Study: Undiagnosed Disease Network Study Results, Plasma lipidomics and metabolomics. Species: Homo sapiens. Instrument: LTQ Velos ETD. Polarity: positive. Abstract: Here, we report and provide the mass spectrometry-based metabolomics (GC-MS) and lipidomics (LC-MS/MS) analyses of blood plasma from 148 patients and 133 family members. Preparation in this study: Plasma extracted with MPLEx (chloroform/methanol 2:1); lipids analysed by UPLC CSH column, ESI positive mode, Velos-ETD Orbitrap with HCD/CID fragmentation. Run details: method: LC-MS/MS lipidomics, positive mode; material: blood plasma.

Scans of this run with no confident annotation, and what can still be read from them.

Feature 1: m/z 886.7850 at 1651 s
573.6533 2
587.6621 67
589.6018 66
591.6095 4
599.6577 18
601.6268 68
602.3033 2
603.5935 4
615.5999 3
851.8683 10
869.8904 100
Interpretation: Ion formula probably C56H104NO6+.

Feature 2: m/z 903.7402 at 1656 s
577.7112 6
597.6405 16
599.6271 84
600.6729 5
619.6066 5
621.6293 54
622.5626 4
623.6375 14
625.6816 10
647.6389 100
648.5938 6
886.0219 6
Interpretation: Ion formula C57H100NaO6+; adduct and structure open. A better scan would help confirm this.

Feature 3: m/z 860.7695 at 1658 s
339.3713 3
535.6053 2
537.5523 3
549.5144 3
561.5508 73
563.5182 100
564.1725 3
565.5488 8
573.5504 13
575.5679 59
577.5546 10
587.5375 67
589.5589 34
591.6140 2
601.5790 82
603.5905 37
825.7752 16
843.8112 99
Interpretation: Ion formula probably C54H102NO6+.

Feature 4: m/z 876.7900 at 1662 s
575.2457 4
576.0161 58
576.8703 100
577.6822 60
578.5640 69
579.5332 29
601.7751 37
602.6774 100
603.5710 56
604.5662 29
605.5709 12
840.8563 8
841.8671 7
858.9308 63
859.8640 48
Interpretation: Ion formula probably C55H104NO6+. What was isolated is the M+2 isotope of that ion.

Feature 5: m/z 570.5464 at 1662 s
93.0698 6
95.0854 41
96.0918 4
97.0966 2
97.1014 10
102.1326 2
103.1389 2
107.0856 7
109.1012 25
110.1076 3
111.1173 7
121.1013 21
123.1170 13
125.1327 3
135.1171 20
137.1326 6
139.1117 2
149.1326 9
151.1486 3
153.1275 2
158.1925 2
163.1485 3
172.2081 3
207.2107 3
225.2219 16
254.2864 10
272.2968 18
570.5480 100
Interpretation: Ion formula probably C35H72NO4+. A better scan would help confirm this. Confidence 0.61.
Fragment ions: 93.0698 C7H9+ | 95.0854 C7H11+ | 97.1014 C7H13+ | 107.0856 C8H11+ | 109.1012 C8H13+ | 111.1173 C8H15+ | 121.1013 C9H13+ | 123.1170 C9H15+ | 125.1327 C9H17+ | 135.1171 C10H15+ | 137.1326 C10H17+ | 139.1117 C9H15O+ | 149.1326 C11H17+ | 151.1486 C11H19+ | 153.1275 C10H17O+ | 163.1485 C12H19+ | 207.2107 C15H27+ | 225.2219 C15H29O+ | 570.5480 C35H72NO4+ (precursor)

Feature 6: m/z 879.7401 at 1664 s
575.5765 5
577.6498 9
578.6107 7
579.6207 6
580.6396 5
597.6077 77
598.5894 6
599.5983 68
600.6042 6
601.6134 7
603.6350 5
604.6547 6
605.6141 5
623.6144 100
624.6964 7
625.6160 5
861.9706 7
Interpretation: C55H100NaO6+; most likely C55H100O6 as [M+Na]+. No structure assigned. A better scan would help confirm this. Confidence 0.92.
Fragment ions: 599.5983 C38H79O4+ | 623.6144 C44H79O+

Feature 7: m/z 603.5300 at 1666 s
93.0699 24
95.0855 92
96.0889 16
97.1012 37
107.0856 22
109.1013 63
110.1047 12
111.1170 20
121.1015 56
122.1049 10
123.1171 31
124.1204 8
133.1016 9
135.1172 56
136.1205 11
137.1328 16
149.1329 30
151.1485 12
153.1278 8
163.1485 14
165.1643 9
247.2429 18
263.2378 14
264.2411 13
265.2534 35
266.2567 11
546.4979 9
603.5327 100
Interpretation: Ranked ion formulas (unconfirmed): C34H71N2O6+, score 0.72. If C34H71N2O6+: assigned ions: 265.2534 C18H33O+, 263.2378 C18H31O+, 247.2429 C18H31+, 165.1643 C12H21+, 163.1485 C12H19+, 153.1278 C10H17O+, 151.1485 C11H19+, 149.1329 C11H17+, 137.1328 C10H17+, 135.1172 C10H15+, 133.1016 C10H13+, 123.1171 C9H15+, 121.1015 C9H13+, 111.1170 C8H15+, 109.1013 C8H13+, 107.0856 C8H11+, 97.1012 C7H13+, 95.0855 C7H11+, 93.0699 C7H9+. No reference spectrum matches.

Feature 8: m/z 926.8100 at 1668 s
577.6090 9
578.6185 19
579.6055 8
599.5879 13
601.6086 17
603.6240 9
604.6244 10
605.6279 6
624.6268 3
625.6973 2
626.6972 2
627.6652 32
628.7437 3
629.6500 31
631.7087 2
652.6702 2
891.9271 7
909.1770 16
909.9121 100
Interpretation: Ion formula probably C59H106NO6+. What was isolated is the M+2 isotope of that ion.

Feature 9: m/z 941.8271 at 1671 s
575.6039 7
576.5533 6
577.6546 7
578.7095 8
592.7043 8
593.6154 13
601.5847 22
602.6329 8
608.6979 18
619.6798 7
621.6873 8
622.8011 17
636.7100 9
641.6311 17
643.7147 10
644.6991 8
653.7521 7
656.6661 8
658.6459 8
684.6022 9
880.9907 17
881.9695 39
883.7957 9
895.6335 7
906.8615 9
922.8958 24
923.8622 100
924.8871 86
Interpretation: Ion formula C59H109N2O6+; adduct and structure open. This ion alone may not settle the call.

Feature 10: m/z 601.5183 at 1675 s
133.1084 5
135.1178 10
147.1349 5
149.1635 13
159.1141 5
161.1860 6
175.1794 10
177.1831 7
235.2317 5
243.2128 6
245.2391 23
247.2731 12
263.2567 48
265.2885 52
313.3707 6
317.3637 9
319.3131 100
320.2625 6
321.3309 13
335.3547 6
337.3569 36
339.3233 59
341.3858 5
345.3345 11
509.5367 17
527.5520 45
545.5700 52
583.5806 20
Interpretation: Ion formula probably C39H69O4+.

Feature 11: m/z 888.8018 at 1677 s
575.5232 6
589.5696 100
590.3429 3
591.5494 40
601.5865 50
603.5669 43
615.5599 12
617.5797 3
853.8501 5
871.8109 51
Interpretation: Ion formula probably C56H106NO6+.

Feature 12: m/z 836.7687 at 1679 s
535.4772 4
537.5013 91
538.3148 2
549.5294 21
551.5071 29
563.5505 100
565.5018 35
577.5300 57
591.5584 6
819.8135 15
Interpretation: Ion formula probably C52H102NO6+.

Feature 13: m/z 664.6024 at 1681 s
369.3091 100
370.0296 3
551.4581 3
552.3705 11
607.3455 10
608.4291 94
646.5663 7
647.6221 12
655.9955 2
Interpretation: Ion formula probably C45H78NO2+. A better scan would help confirm this. Some main peaks are unassigned, so the spectrum may be mixed.

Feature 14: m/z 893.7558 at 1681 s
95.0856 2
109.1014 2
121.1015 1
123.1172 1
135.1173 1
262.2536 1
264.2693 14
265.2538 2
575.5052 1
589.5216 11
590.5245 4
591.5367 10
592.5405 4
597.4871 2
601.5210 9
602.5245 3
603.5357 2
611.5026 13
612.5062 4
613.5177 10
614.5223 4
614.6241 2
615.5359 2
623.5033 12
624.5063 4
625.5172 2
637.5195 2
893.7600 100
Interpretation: Ion formula C56H102NaO6+; adduct and structure open. Confidence 0.96.
Fragment ions: 95.0856 C7H11+ | 109.1014 C8H13+ | 121.1015 C9H13+ | 123.1172 C9H15+ | 135.1173 C10H15+ | 265.2538 C18H33O+ | 575.5052 C37H67O4+ | 589.5216 C38H69O4+ | 591.5367 C38H71O4+ | 601.5210 C39H69O4+ | 623.5033 C39H68NaO4+ | 637.5195 C40H70NaO4+ | 893.7600 C56H102NaO6+ (precursor)

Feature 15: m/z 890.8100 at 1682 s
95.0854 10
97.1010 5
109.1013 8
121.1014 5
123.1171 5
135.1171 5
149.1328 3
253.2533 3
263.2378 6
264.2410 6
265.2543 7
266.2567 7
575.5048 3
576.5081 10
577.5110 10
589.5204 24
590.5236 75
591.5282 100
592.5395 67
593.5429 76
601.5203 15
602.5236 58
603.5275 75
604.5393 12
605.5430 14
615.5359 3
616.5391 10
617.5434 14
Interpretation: Ion formula C56H106NO6+; adduct and structure open. What was isolated is the M+2 isotope of that ion.

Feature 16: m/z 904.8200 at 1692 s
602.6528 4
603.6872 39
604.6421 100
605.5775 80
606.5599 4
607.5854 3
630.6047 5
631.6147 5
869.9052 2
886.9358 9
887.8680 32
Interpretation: Ion formula probably C57H108NO6+. What was isolated is the M+2 isotope of that ion. Confidence 0.86.

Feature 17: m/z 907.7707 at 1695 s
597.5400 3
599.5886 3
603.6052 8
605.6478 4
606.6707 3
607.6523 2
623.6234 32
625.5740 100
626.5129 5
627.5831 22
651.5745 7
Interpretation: C57H104NaO6+; most likely C57H104O6 as [M+Na]+. No structure assigned. A better scan would help confirm this. Confidence 0.91.
Fragment ions: 625.5740 C39H77O5+ | 651.5745 C44H75O3+

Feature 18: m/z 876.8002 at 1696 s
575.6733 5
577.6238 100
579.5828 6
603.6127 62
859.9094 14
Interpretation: Ion formula C55H106NO6+; adduct and structure open. A better scan would help confirm this.

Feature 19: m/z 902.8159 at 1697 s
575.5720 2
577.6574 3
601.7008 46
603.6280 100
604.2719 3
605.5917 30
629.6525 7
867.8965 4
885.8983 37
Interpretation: Ion formula C57H108NO6+; adduct and structure open. A better scan would help confirm this.
